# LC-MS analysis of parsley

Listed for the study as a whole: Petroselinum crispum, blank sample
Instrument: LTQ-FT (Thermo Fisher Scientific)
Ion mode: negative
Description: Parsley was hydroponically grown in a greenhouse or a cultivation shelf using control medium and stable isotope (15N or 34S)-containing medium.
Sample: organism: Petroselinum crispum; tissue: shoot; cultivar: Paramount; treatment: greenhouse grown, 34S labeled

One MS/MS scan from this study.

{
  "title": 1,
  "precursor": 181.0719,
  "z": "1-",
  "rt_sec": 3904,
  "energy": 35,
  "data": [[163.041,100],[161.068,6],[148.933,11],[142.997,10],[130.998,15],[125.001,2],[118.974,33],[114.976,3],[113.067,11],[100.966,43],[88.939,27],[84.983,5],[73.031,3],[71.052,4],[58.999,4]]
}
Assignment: Ion formula probably C6H13O6-. A better scan would help confirm this. Much of the strong signal is not assigned to this ion.
